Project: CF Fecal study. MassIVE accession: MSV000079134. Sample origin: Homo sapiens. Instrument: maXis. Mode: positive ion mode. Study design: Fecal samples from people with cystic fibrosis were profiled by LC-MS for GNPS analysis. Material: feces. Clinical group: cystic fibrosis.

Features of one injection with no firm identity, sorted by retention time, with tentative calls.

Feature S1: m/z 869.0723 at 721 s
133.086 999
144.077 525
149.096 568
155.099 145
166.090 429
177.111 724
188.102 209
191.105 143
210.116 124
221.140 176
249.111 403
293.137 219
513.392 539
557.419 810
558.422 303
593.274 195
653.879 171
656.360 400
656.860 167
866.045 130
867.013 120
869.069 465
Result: By mass alone: 149.096 C10H13O+, 133.086 C6H13O3+. Possible markers: 133.086 (polyethylene glycol unit).

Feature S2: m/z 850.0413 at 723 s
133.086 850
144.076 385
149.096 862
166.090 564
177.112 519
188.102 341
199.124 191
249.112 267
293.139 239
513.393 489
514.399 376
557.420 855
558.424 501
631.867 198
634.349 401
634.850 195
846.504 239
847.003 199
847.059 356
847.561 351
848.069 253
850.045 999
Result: By mass alone: 144.076 C5H10N3O2+, 133.086 C6H13O3+. Possible markers: 133.086 (polyethylene glycol unit).

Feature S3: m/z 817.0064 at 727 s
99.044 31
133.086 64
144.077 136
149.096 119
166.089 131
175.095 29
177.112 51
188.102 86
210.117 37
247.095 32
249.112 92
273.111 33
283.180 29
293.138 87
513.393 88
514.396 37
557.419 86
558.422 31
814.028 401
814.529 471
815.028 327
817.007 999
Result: By mass alone: 133.086 C6H13O3+, 99.044 C5H7O2+.

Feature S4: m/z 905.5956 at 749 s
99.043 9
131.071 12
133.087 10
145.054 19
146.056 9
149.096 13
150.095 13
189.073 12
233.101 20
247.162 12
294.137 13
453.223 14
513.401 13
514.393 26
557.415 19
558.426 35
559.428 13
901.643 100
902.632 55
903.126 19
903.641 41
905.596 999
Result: By mass alone: 149.096 C10H13O+, 131.071 C6H11O3+.

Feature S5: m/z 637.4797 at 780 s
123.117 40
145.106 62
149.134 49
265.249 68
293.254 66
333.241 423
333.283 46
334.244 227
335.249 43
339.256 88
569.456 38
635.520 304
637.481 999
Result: Best ion formula, uncertain: C39H66NaO5+. This ion alone may not settle the call.
